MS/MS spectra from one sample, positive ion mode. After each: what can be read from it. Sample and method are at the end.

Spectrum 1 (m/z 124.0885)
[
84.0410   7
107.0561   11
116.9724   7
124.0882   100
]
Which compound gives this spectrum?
Best ion formula, uncertain: C6H10N3+. Retention time: 7.5 min.

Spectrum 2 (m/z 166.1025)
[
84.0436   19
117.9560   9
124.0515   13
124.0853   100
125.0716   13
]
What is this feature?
Not annotated. Retention time: 8.1 min.

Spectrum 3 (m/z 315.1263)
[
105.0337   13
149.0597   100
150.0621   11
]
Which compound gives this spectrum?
Tentative formulas, best first: C18H20ClN2O+, score 0.25; C15H23O5S+, score 0.19; C17H20N2O2P+, score 0.09. Retention time: 5.1 min.

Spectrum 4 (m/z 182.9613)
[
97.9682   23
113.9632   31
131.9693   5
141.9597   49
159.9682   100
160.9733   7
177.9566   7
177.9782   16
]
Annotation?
Reads as inorganic or metal-containing ion. (p = 0.80). Retention time: 11.5 min.

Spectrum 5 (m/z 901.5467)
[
99.0807   10 (C6H11O+)
117.0899   8
337.1051   11
489.2302   10
499.2214   16 (C30H31N2O5+)
517.2267   12 (C34H31NO4+•)
529.2167   12
545.1694   11 (C33H25N2O6+)
545.2205   37 (C33H29N4O4+)
546.2226   14
563.2336   11
573.2077   15
605.2411   100 (C35H33N4O6+)
606.2449   30
607.2398   17 (C36H35N2O7+)
622.2482   15
623.2473   60 (C35H35N4O7+)
624.2541   23 (C35H36N4O7+•)
883.5364   25 (C55H71N4O6+ loss of H2O)
884.5391   20 (C55H72N4O6+•)
899.6131   12
901.5436   47 (precursor)
]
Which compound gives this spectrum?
C55H73N4O7+; most likely C55H72N4O7 as [M+H]+. No structure assigned. (p = 0.75). Retention time: 8.7 min.
Candidates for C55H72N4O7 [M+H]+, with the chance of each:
- C=Cc1c(C)c2cc3nc(c4c5[nH]c(cc6nc(cc1[nH]2)C(C=O)=C6CC)c(C)c5C(=O)C4(O)C(=O)OC)C(CCC(=O)OCC=C(C)CCCC(C)CCCC(C)CCCC(C)C)C3C 52%
- not listed 48%

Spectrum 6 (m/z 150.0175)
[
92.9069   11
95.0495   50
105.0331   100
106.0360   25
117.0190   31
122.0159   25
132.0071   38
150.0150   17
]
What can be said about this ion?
Mass differences fit H2O to 132.0071. By mass alone: 117.0190 C4H5O4+. Retention time: 1.5 min.

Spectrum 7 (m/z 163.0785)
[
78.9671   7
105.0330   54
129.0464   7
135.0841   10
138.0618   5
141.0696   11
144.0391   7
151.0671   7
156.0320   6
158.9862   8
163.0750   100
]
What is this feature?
Mass differences fit CO to 135.0841. Retention time: 4.1 min.

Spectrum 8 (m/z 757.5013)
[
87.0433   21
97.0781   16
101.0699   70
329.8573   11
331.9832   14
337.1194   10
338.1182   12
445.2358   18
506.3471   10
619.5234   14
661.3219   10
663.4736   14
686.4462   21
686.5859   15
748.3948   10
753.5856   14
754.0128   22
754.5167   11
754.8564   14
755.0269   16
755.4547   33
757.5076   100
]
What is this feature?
By mass alone: 101.0699 C4H9N2O+, 87.0433 C4H7O2+. Retention time: 10.3 min.

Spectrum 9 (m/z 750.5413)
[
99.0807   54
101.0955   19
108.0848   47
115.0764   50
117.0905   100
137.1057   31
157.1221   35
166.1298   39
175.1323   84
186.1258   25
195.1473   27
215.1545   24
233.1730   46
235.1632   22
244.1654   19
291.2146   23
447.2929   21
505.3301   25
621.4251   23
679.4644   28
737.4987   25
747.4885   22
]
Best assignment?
By mass alone: 99.0807 C6H11O+. Retention time: 9.4 min.

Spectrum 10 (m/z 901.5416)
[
87.0420   8
462.2072   10 (C31H28NO3+)
491.2050   9
517.2273   32
518.2183   12 (C30H32NO7+)
535.2354   11 (C32H31N4O4+)
545.2175   39 (C33H29N4O4+)
562.2229   9 (C35H32NO6+)
563.2236   19
564.2247   16 (C34H32N2O6+•)
573.2145   8 (C34H29N4O5+)
587.5524   10
595.2523   13 (C34H35N4O6+)
605.2415   64 (C35H33N4O6+)
606.2342   10
607.2429   10 (C36H35N2O7+)
622.2435   21 (C35H34N4O7+•)
623.2483   100 (C35H35N4O7+)
624.2620   21
625.2584   17
873.5575   9
901.5423   77 (precursor)
]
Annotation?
[M+H]+ of C55H72N4O7; a weak lead is C=CC1=C(C)C2=NC1=CC1=NC(=C(CC)C1=CO)C=c1[nH]c3c(c1C)C(=O)C(O)(C(=O)OC)C=3C1=NC(=C2)C(C)C1CCC(=O)OCC=C(C)CCCC(C)CCCC(C)CCCC(C)C or something close to it. (p = 0.53). Retention time: 9.2 min.
Candidates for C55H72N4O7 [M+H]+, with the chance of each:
- C=CC1=C(C)C2=NC1=CC1=NC(=C(CC)C1=CO)C=c1[nH]c3c(c1C)C(=O)C(O)(C(=O)OC)C=3C1=NC(=C2)C(C)C1CCC(=O)OCC=C(C)CCCC(C)CCCC(C)CCCC(C)C 53%
- not listed 47%

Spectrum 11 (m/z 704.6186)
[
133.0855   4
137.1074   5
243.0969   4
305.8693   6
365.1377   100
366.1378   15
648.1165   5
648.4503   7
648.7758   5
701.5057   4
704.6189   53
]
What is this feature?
Ion formula C42H83NNaO5+; adduct and structure open. Another ion of the same compound would help confirm this. Retention time: 9.7 min.

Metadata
Mass spectrometer: maXis
Sample: run type: blank
Title: Danone fermentation study
